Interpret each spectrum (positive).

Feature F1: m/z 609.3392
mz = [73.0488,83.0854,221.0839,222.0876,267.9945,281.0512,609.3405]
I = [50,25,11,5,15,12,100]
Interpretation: Likely siloxane background ion. Observed at 11.9 min.

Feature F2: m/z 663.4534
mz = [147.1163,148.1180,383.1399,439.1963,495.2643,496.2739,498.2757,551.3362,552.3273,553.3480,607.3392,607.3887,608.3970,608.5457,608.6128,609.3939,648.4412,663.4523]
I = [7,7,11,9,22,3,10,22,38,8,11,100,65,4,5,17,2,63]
label = ["C11H15+","","C22H24O4P+","","C30H40O4P+","","","","","","","C38H56O4P+ (loss of C4H8)","C38H57O4P+•","","","","","precursor"]
Interpretation: C42H64O4P+; most likely C42H63O4P as [M+H]+. No structure assigned. A better scan would help confirm this. Observed at 11.9 min.
Structure candidates for C42H63O4P [M+H]+, most likely first: Tris(2,4-di-tert-butylphenyl)phosphate, CC(C)(C)c1ccc(OP(=O)(Oc2ccc(C(C)(C)C)cc2C(C)(C)C)Oc2ccc(C(C)(C)C)cc2C(C)(C)C)c(C(C)(C)C)c1 (28%); CC(C)(C)c1cc(OP(=O)(Oc2ccc(C(C)(C)C)cc2C(C)(C)C)Oc2ccc(C(C)(C)C)cc2C(C)(C)C)cc(C(C)(C)C)c1 (3%); none of these (69%)

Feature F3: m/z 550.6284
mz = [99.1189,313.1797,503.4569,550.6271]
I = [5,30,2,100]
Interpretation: Tentative composition C38H80N+. Observed at 11.9 min.

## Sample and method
MS platform: 6545 Q-TOF LC/MS
This injection: run type: blank; method: Agilent 6545 Q-TOF LC/MS
Title: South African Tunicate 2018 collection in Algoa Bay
